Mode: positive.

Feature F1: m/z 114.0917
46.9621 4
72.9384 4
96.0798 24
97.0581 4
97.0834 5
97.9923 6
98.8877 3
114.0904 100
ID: Ion formula probably C6H12NO+. RT 60 s.

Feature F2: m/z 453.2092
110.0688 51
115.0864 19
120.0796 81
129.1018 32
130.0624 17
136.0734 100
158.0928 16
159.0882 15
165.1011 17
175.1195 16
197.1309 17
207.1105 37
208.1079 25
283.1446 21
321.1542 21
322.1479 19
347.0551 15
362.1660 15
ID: Losses from the precursor: C12H20O10 to 129.1018. By mass alone: 115.0864 C5H11N2O+. No confident formula. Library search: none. RT 153 s.

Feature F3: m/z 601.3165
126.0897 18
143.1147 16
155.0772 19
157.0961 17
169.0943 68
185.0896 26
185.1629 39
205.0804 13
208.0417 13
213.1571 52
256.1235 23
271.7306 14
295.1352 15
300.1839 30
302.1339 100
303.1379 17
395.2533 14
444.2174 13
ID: Likely formula C26H44N6O10 ([M+H]+, ion C26H45N6O10+). A better scan would help confirm this. RT 133 s.
Peak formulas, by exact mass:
- 444.2174 C21H34NO9+
- 395.2533 C21H35N2O5+
- 300.1839 C9H26N5O6+
- 256.1235 C6H18N5O6+
- 213.1571 C11H21N2O2+
- 185.1629 C10H21N2O+
- 185.0896 C8H13N2O3+
- 157.0961 C7H13N2O2+
- 126.0897 C7H12NO+

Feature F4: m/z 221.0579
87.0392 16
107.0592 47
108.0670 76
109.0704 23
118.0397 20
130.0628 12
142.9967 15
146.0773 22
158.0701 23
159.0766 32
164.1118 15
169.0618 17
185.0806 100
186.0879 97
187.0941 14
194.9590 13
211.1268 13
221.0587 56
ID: Ion formula probably C10H10ClN4+. RT 34 s.
Possible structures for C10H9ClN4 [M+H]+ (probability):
- Cc1cc2cc3n(c2nn1)N=C(Cl)CC3 15%
- something else 85%
Peak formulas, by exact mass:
- 221.0587 C10H10ClN4+ precursor
- 185.0806 C10H9N4+ (loss of HCl)
- 158.0701 C9H8N3+ (loss of CH2ClN)
- 130.0628 C9H8N+ (loss of CH2ClN3)
- 107.0592 C6H7N2+

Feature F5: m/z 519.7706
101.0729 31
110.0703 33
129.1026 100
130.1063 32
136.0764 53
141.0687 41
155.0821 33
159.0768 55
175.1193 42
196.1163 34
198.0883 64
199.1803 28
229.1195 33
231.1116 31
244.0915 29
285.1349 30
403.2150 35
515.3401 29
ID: No confident formula. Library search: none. RT 150 s.

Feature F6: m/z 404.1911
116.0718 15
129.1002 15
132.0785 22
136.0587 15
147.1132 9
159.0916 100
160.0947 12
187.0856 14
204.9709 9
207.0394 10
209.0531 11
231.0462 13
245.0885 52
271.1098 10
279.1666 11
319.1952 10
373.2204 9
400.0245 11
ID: Likely formula C19H25N5O5 ([M+H]+, ion C19H26N5O5+). A better scan would help confirm this. RT 131 s.
Possible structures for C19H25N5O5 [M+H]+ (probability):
- CC(NC(=O)C(N)Cc1c[nH]c2ccccc12)C(=O)NC(C)C(=O)NCC(=O)O (in silico) 7%
- CC(NC(=O)C(CCC(N)=O)NC(=O)C(N)Cc1c[nH]c2ccccc12)C(=O)O 4%
- something else 89%
Peak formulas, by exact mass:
- 209.0531 C9H9N2O4+
- 207.0394 C9H7N2O4+
- 187.0856 C11H11N2O+
- 159.0916 C10H11N2+
- 147.1132 C6H15N2O2+
- 136.0587 C4H10NO4+
- 132.0785 C9H10N+
- 129.1002 C6H13N2O+

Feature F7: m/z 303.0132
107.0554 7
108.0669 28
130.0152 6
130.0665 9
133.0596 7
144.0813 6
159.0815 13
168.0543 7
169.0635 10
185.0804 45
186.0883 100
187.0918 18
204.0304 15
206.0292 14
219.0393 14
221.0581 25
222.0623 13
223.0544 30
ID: Losses from the precursor: SO3 to 223.0544. No confident formula. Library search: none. RT 48 s.

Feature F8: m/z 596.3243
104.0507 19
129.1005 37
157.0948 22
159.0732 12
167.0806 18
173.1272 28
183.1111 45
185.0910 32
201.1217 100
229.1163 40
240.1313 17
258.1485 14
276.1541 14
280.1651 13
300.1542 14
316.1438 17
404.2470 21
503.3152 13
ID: No confident formula. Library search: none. RT 172 s.

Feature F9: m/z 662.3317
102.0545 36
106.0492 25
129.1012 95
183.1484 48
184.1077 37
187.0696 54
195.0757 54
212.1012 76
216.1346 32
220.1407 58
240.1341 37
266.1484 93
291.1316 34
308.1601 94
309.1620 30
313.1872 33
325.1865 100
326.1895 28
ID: Ion formula probably C27H48N7O12+. RT 142 s.
Peak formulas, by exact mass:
- 266.1484 C13H20N3O3+
- 212.1012 C9H14N3O3+
- 195.0757 C9H11N2O3+
- 184.1077 C8H14N3O2+
- 183.1484 C10H19N2O+
- 129.1012 C6H13N2O+
- 106.0492 C3H8NO3+
- 102.0545 C4H8NO2+

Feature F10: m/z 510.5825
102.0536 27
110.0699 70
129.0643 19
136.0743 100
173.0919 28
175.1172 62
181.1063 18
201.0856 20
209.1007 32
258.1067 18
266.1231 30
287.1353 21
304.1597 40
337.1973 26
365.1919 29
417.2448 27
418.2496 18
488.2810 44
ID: By mass alone: 102.0536 C4H8NO2+. No confident formula. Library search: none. RT 148 s.

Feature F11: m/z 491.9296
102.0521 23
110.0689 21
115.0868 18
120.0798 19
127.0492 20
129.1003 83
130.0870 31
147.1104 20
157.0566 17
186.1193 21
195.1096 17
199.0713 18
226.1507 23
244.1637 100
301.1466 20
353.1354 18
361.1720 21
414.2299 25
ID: By mass alone: 147.1104 C6H15N2O2+, 130.0870 C6H12NO2+, 115.0868 C5H11N2O+. No confident formula. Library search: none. RT 153 s.

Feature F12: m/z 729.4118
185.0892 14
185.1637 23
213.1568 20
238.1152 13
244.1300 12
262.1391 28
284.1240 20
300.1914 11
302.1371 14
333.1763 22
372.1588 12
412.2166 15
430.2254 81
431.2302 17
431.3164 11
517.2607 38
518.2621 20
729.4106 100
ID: Likely formula C32H56N8O11 ([M+H]+, ion C32H57N8O11+). RT 59 s.
Possible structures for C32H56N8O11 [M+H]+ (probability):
- CC(C)CC(NC(=O)C(N)C(C)C)C(=O)NC(CO)C(=O)N1CCCC1C(=O)NC(C)C(=O)NC(CC(=O)O)C(=O)NC(CCCCN)C(=O)O 30%
- CCC(C)C(NC(=O)C(N)C(C)C)C(=O)NC(CO)C(=O)N1CCCC1C(=O)NC(C)C(=O)NC(CC(=O)O)C(=O)NC(CCCCN)C(=O)O (in silico) 3%
- something else 67%
Peak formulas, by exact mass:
- 729.4106 C32H57N8O11+ precursor
- 185.1637 C10H21N2O+

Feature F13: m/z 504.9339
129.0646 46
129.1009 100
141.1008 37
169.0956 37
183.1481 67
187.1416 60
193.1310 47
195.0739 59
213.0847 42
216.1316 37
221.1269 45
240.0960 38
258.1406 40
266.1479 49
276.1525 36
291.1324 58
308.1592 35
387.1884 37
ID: No confident formula. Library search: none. RT 143 s.

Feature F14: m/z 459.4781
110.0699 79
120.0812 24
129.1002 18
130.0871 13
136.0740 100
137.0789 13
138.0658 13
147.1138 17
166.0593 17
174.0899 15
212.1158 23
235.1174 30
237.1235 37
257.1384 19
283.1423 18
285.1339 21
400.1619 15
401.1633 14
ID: By mass alone: 130.0871 C6H12NO2+. No confident formula. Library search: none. RT 169 s.

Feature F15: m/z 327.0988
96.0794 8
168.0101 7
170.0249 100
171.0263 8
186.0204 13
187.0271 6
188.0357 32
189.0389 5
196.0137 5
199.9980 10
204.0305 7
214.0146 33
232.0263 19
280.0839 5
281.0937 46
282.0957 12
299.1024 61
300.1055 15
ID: Losses from the precursor: CO to 299.1024, CH2O2 to 281.0937. Ranked ion formulas (unconfirmed): C14H19N2O5S+ (91% of fragment height). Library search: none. RT 60 s.

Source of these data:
Sample origin: Homo sapiens
Mass spectrometer: maXis
This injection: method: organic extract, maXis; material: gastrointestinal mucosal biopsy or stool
Title: Human dataset
Tags: Human, Gastrointestinal tract
MassIVE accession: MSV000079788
